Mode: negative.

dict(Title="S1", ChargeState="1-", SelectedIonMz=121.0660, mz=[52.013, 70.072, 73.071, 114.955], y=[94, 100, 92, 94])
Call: Composition C8H9O-; not identified further. Possibly formed in the source. Some main peaks are unassigned, so the spectrum may be mixed. RT 7.1 min. Collision energy 30.

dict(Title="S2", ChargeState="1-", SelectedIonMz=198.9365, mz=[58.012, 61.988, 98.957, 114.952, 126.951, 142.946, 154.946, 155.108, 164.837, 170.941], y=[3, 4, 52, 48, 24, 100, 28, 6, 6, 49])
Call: Likely inorganic or metal-containing ion. RT 7.1 min. Collision energy 30.

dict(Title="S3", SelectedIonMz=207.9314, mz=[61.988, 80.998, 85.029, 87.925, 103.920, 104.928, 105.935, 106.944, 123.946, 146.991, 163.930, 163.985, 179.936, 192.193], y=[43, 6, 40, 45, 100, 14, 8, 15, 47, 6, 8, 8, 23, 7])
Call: Likely inorganic or metal-containing ion. RT 7.2 min. Collision energy 30.

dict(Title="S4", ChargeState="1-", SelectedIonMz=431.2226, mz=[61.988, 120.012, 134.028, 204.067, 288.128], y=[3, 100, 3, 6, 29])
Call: Formula candidates: C20H35N2O6S- (score 0.87, explains 83%). Top candidate: [M-H]- of C20H36N2O6S. Under C20H35N2O6S-: peaks explained: 288.128 C13H22NO4S-, 204.067 C11H10NO3-, 120.012 C3H6NO2S-. RT 7.2 min. Collision energy 30.

dict(Title="S5", ChargeState="1-", SelectedIonMz=253.0722, mz=[103.920, 121.029, 253.071], y=[4, 100, 29], label=["", "C7H5O2-", "C12H13O6- precursor"])
Call: Best ion formula, uncertain: C12H13O6-. RT 7.2 min. Collision energy 30.
Candidates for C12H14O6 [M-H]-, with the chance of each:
- 4-[2-(2-hydroxyethoxy)ethoxycarbonyl]benzoic acid, O=C(O)c1ccc(C(=O)OCCOCCO)cc1, p=18%
- 4-(2,4-dihydroxybutoxycarbonyl)benzoic acid, O=C(O)c1ccc(C(=O)OCC(O)CCO)cc1, p=3%
- something else, p=79%

dict(Title="S6", ChargeState="1-", SelectedIonMz=218.0859, mz=[61.988, 67.966, 67.970, 78.954, 112.077, 118.066, 126.092, 144.875, 148.044, 170.082, 218.086], y=[4, 17, 13, 5, 17, 6, 22, 5, 100, 74, 83], label=["", "", "", "", "C6H10NO-", "C8H8N-", "C7H12NO- (loss of C2H4O2S)", "", "C5H10NO2S- (loss of C4H6O)", "C8H12NO3- (loss of CH4S)", "C9H16NO3S- precursor"])
Call: Tentatively Met-C4:0, CCCC(=O)NC(CCSC)C(=O)O (C9H17NO3S, [M-H]-). RT 7.2 min. Collision energy 30.
Candidates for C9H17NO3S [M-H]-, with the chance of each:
- Met-C4:0, CCCC(=O)NC(CCSC)C(=O)O, p=68%
- something else, p=32%

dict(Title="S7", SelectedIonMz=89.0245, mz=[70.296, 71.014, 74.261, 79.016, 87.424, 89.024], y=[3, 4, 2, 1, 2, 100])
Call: Composition C3H5O3-; not identified further. A better scan would help confirm this. RT 7.4 min. Collision energy 30.

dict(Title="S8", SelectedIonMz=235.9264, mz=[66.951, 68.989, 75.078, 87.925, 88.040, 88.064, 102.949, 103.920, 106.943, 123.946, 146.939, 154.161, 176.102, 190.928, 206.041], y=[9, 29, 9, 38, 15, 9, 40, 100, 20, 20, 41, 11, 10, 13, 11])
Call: Likely inorganic or metal-containing ion. RT 7.4 min. Collision energy 30.

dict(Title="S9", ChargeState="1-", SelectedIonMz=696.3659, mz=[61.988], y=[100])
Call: Formula candidates: C41H50N3O7- (score 0.36, explains 73%). RT 7.4 min. Collision energy 30.

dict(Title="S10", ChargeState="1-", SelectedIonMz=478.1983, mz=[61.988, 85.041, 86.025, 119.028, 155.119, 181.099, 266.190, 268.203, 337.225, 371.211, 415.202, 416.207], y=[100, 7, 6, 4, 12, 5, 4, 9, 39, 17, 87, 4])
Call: Formula candidates: C20H37N3O4PS2- (score 0.15, explains 97%). RT 7.6 min. Collision energy 30.

dict(Title="S11", ChargeState="1-", SelectedIonMz=335.1618, mz=[61.988, 122.061, 124.076, 134.061, 136.077, 138.092, 216.140, 236.099, 243.115, 259.145, 259.172, 303.135], y=[4, 21, 29, 22, 34, 11, 6, 3, 4, 100, 5, 24], label=["", "C7H8NO-", "C7H10NO-", "C8H8NO-", "C8H10NO-", "C8H12NO-", "C14H18NO-", "", "", "C15H19N2O2- (loss of C2H4O3)", "", "C16H19N2O4- (loss of CH4O)"])
Call: Ion C17H23N2O5-, likely [M-H]- of C17H24N2O5; structure open. RT 7.7 min. Collision energy 30.

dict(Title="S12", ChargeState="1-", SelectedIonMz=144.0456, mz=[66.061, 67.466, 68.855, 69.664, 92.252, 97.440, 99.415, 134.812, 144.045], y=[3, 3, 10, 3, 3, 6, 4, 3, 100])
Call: Best ion formula, uncertain: C9H6NO-. A better scan would help confirm this. RT 7.8 min. Collision energy 30.

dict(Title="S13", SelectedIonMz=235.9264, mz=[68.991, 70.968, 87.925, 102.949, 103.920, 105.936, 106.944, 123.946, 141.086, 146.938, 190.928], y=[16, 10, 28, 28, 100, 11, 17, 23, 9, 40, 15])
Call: Likely inorganic or metal-containing ion. RT 7.9 min. Collision energy 30.

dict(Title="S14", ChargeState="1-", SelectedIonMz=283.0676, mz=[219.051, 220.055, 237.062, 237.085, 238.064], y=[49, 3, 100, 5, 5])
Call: Neutral losses: CH2O2 to 237.062, CH2O2 + H2O to 219.051. Formula candidates: C9H15O10- (score 0.84, explains 58%). Under C9H15O10-: main product ions: 237.062 C8H13O8-, 219.051 C8H11O7-. RT 8.0 min. Collision energy 30.

dict(Title="S15", ChargeState="1-", SelectedIonMz=414.1196, mz=[64.951, 68.984, 124.007, 134.037, 135.045, 162.032, 177.019, 190.026, 203.035, 215.034, 242.060, 286.049, 301.037, 301.071, 325.073, 327.086, 340.098, 353.104, 370.130, 414.119], y=[2, 5, 2, 3, 4, 3, 2, 3, 4, 2, 2, 3, 3, 65, 3, 15, 4, 7, 16, 100], label=["", "", "", "", "C8H7O2-", "", "", "", "C11H7O4-", "", "", "", "", "C16H13O6-", "", "C18H15O6- (loss of C3H5NO2)", "", "C20H17O6- (loss of CH3NO2)", "C20H20NO6- (loss of CO2)", "C21H20NO8- precursor"])
Call: Best ion formula, uncertain: C21H20NO8-. RT 8.0 min. Collision energy 30.
Candidates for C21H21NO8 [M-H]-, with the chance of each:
- CC(=O)c1c(O)c(C)c(O)c2c1OC1=CC(=O)C(=C(C)NCCC(=O)O)C(=O)C12C, p=20%
- something else, p=80%

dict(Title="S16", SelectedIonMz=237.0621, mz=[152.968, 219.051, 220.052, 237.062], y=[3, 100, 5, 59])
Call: Neutral losses: H2O to 219.051. Formula candidates: C8H13O8- (score 0.84, explains 69%); C9H17O3S2- (score 0.13, explains 75%). Top candidate: [M-H]- of C8H14O8. RT 8.0 min. Collision energy 30.

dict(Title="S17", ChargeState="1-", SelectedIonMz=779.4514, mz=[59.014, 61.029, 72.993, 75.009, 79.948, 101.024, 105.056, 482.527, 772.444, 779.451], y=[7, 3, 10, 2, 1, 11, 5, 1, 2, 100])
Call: Unknown. RT 8.1 min. Collision energy 30.

dict(Title="S18", ChargeState="1-", SelectedIonMz=187.0978, mz=[61.988, 97.066, 99.926, 123.081, 125.097, 141.868, 159.879, 187.098], y=[8, 5, 5, 4, 100, 32, 26, 67], label=["", "C6H9O- (loss of C3H6O3)", "", "", "C8H13O- (loss of CH2O3)", "", "", "C9H15O4- precursor"])
Call: Ion C9H15O4-, likely [M-H]- of C9H16O4; structure open. RT 8.1 min. Collision energy 30.
Candidates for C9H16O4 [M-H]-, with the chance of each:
- Azelaic acid, O=C(O)CCCCCCCC(=O)O, p=30%
- something else, p=70%

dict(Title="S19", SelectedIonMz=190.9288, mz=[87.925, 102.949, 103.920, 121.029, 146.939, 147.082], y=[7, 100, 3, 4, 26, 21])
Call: Likely inorganic or metal-containing ion. RT 8.2 min. Collision energy 30.

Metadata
Mass spectrometer: Thermo Scientific Q Exactive Plus
MassIVE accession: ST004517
